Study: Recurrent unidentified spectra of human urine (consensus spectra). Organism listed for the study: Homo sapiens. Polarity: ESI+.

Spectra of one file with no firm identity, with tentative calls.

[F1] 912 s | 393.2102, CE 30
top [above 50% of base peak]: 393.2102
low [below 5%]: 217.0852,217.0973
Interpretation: Ion formula C16H34NaO9+; adduct and structure open. This ion alone may not settle the call.

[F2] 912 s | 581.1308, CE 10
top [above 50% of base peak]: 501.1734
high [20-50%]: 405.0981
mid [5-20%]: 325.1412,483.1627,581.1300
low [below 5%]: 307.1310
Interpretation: C24H30NaO13S+; most likely C24H30O13S as [M+Na]+. No structure assigned. (p = 0.80).
Peaks:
- 581.1300 C24H30NaO13S+ (precursor)
- 501.1734 C24H30NaO10+ (SO3 lost)
- 483.1627 C24H28NaO9+ (H2O4S lost)
- 405.0981 C18H22NaO7S+ (C6H8O6 lost)
- 325.1412 C18H22NaO4+
- 307.1310 C18H20NaO3+

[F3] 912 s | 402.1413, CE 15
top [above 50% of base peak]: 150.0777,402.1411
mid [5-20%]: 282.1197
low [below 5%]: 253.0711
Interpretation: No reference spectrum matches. Candidate ion formulas, none certain: C18H20N5O6+ (84% of fragment height). By mass alone: 150.0777 C6H8N5+.

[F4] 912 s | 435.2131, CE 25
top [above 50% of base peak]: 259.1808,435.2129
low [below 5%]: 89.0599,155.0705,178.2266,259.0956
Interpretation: Tentative composition C22H31N2O7+. A better scan would help confirm this. (p = 0.73).
Peaks:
- 435.2129 C22H31N2O7+ (precursor)
- 259.1808 C16H23N2O+ (C6H8O6 lost)
- 155.0705 C8H11O3+
- 89.0599 C4H9O2+

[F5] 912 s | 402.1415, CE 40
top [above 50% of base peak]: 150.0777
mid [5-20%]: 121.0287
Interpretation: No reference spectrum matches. Candidate ion formulas, none certain: C18H20N5O6+ (100% of fragment height). The first would be C18H19N5O6 as [M+H]+. Assuming C18H20N5O6+: assigned ions: 150.0777 C6H8N5+, 121.0287 C7H5O2+.

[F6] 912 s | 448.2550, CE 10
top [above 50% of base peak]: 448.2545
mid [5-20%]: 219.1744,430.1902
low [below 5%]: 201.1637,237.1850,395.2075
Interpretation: Tentative composition C21H38NO9+. (p = 0.84).
Peaks:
- 448.2545 C21H38NO9+ (precursor)
- 395.2075 C21H31O7+ (2 H2O + NH3 lost)
- 237.1850 C15H25O2+
- 219.1744 C15H23O+
- 201.1637 C15H21+

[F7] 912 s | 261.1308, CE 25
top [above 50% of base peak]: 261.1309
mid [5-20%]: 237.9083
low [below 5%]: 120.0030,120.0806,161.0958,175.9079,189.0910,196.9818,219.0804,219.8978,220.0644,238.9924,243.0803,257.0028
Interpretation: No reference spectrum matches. No confident formula. By mass alone: 120.0806 C8H10N+.

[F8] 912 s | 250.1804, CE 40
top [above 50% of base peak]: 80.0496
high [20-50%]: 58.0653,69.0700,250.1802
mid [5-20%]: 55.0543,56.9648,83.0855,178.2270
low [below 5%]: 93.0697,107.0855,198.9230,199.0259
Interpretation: [M]+ of C15H24NO2; best candidate, uncertain: 10-pyridin-1-ium-1-yldecanoic acid, O=C(O)CCCCCCCCC[n+]1ccccc1. (p = 0.53).
Peaks:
- 250.1802 C15H24NO2+ (precursor)
- 83.0855 C6H11+ (C9H13NO2 lost)
- 80.0496 C5H6N+ (C10H18O2 lost)
- 69.0700 C5H9+ (C10H15NO2 lost)
- 58.0653 C3H8N+ (C12H16O2 lost)
- 55.0543 C4H7+ (C11H17NO2 lost)
Chance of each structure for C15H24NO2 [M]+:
- 10-pyridin-1-ium-1-yldecanoic acid, O=C(O)CCCCCCCCC[n+]1ccccc1 53%
- something else 47%

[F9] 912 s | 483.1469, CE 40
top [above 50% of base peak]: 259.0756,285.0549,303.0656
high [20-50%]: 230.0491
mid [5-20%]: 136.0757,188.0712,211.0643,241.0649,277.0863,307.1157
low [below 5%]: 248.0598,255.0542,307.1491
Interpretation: Ion formula C20H28NaO12+; adduct and structure open. This ion alone may not settle the call.

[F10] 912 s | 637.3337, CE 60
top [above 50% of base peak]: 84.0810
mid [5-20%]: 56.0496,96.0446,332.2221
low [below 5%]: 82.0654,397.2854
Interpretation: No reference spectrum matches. Candidate ion formulas, none certain: C32H49N2O11+ (100% of fragment height). By mass alone: 96.0446 C5H6NO+, 84.0810 C5H10N+, 56.0496 C3H6N+.

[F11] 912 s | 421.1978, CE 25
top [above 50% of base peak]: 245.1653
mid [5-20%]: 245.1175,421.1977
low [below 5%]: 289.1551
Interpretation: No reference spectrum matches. Candidate ion formulas, none certain: C21H29N2O7+ (100% of fragment height). The first would be C21H28N2O7 as [M+H]+. Assuming C21H29N2O7+: assigned ions: 245.1653 C15H21N2O+, 245.1175 C15H17O3+. Precursor loses C6H8O6 to 245.1653.

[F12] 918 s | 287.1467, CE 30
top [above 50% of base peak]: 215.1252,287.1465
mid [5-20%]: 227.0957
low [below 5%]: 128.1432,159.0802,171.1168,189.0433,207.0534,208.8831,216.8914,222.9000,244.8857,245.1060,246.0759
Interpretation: Ion formula C12H24NaO6+; adduct and structure open. A better scan would help confirm this. (p = 0.94).
Peaks:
- 287.1465 C12H24NaO6+ (precursor)
- 215.1252 C9H20NaO4+ (C3H4O2 lost)
- 159.0802 C11H11O+ (CH13NaO5 lost)

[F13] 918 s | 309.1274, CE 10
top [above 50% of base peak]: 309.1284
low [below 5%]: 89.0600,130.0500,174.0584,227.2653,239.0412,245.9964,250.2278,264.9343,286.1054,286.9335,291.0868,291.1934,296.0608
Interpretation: Tentative composition C15H21N2O3S+. A better scan would help confirm this.

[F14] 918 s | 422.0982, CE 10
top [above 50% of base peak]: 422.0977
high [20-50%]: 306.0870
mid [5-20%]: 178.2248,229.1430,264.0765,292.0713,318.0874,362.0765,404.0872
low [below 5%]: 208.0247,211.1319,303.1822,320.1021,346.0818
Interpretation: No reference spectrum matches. No confident formula. Precursor loses H2O to 404.0872, C2H4O2 to 362.0765.

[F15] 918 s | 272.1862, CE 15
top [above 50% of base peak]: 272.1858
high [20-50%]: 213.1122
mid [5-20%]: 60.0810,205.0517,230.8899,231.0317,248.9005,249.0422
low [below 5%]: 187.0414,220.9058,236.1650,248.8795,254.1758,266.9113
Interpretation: Ion formula C14H26NO4+; adduct and structure open. A better scan would help confirm this.

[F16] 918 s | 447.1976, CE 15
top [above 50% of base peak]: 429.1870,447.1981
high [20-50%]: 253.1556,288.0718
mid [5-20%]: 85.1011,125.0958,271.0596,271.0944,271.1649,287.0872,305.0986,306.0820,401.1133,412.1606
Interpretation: Ion formula C19H31N2O10+; adduct and structure open. Class: Carboxylic acids and derivatives. A better scan would help confirm this. (p = 0.97).
Peaks:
- 447.1981 C19H31N2O10+ (precursor)
- 429.1870 C19H29N2O9+ (H2O lost)
- 412.1606 C19H26NO9+ (H2O + NH3 lost)
- 306.0820 C11H16NO9+ (C8H15NO lost)
- 305.0986 C11H17N2O8+ (C8H14O2 lost)
- 288.0718 C11H14NO8+ (C8H17NO2 lost)
- 287.0872 C11H15N2O7+ (C8H16O3 lost)
- 271.1649 C13H23N2O4+ (C6H8O6 lost)
- 253.1556 C13H21N2O3+ (C6H10O7 lost)
- 125.0958 C8H13O+
- 85.1011 C6H13+

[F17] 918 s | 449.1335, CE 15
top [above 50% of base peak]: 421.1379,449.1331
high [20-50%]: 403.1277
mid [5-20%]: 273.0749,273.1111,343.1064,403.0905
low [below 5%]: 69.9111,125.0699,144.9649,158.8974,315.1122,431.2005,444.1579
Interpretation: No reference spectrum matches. No confident formula. Precursor loses CO to 421.1379, CH2O2 to 403.1277.

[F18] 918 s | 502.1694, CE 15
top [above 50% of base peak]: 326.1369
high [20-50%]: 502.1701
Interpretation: Tentative composition C23H29NNaO10+. (p = 0.66).
Peaks:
- 502.1701 C23H29NNaO10+ (precursor)
- 326.1369 C17H21NNaO4+ (C6H8O6 lost)

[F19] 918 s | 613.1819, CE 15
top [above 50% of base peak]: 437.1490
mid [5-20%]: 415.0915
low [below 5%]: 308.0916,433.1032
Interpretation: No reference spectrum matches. Candidate ion formulas, none certain: C25H33N4O12S+ (73% of fragment height). Precursor loses C6H8O6 to 437.1490.

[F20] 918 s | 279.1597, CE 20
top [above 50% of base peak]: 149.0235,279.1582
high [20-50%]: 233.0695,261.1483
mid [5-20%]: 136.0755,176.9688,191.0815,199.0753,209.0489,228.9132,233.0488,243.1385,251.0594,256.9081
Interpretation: C16H23O4+; most likely C16H22O4 as [M+H]+. No structure assigned. Class: Benzene and substituted derivatives. (p = 0.85).
Peaks:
- 279.1582 C16H23O4+ (precursor)
- 261.1483 C16H21O3+ (H2O lost)
- 243.1385 C16H19O2+ (2 H2O lost)
- 199.0753 C13H11O2+ (C3H12O2 lost)
- 149.0235 C8H5O3+ (C8H18O lost)
Chance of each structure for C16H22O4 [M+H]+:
- Dibutyl phthalate, CCCCOC(=O)c1ccccc1C(=O)OCCCC 21%
- Octyl hydrogen phthalate, CCCCCCCCOC(=O)c1ccccc1C(=O)O 5%
- Diisobutyl phthalate, CC(C)COC(=O)c1ccccc1C(=O)OCC(C)C 4%
- something else 70%

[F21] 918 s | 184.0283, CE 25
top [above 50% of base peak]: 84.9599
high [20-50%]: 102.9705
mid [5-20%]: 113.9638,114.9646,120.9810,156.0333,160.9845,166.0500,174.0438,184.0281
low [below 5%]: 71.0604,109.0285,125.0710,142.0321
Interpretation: Reads as inorganic or metal-containing ion. (p = 0.80)

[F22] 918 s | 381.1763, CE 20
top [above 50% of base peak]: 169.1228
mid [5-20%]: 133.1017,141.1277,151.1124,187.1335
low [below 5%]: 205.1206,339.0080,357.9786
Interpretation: C16H29O10+; most likely C16H28O10 as [M+H]+. No structure assigned. (p = 0.87).
Peaks:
- 187.1335 C10H19O3+ (C6H10O7 lost)
- 169.1228 C10H17O2+
- 151.1124 C10H15O+
- 141.1277 C9H17O+
- 133.1017 C10H13+

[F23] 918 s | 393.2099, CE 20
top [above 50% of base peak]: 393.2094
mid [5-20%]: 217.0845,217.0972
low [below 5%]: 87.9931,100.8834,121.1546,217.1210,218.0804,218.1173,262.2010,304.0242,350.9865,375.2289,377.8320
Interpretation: Tentative composition C16H34NaO9+. This ion alone may not settle the call.

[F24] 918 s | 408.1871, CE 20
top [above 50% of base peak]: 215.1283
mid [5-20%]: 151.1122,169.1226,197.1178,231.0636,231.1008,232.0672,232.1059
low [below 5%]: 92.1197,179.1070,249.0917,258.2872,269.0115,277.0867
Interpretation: C17H30NO10+; most likely C17H26O10 as [M+NH4]+. No structure assigned. (p = 0.85).
Peaks:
- 232.0672 C5H14NO9+ (C12H16O lost)
- 215.1283 C11H19O4+ (C6H11NO6 lost)
- 197.1178 C11H17O3+
- 179.1070 C11H15O2+
- 169.1226 C10H17O2+
- 151.1122 C10H15O+

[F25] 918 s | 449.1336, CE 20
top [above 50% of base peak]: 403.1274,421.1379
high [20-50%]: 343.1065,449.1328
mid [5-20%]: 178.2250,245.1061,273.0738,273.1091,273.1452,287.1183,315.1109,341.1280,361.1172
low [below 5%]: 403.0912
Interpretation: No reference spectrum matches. No confident formula. Precursor loses CO to 421.1379, CH2O2 to 403.1274.

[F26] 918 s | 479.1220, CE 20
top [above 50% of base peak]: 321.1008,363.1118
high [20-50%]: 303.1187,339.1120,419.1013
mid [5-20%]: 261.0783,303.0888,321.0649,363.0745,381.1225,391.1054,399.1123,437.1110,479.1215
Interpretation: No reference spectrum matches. No confident formula. Precursor loses C2H2O to 437.1110, C2H4O2 to 419.1013, C6H8O6 to 303.0888.

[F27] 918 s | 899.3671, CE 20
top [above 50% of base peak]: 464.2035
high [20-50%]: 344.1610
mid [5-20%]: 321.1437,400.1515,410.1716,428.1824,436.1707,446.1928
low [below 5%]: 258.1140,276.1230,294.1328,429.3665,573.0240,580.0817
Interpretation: Tentative composition C42H55N6O16+. A better scan would help confirm this. (p = 0.71).
Peaks:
- 464.2035 C22H30N3O8+
- 446.1928 C22H28N3O7+
- 436.1707 C32H22NO+
- 428.1824 C22H26N3O6+
- 410.1716 C22H24N3O5+
- 400.1515 C20H22N3O6+
- 344.1610 C18H22N3O4+

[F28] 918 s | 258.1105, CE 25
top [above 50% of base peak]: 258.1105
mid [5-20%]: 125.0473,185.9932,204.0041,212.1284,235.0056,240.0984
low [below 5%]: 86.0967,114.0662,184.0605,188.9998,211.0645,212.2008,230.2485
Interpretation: Tentative composition C13H17NNaO3+. This ion alone may not settle the call.

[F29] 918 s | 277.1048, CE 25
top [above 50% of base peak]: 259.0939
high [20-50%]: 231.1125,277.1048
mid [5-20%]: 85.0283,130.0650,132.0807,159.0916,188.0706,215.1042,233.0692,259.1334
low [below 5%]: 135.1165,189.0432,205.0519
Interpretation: C13H18NaO5+; most likely C13H18O5 as [M+Na]+. No structure assigned. A better scan would help confirm this. (p = 0.85).
Peaks:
- 277.1048 C13H18NaO5+ (precursor)
- 259.0939 C13H16NaO4+ (H2O lost)
- 215.1042 C12H16NaO2+ (CH2O3 lost)
- 135.1165 C10H15+ (C3H3NaO5 lost)
- 85.0283 C4H5O2+ (C9H13NaO3 lost)
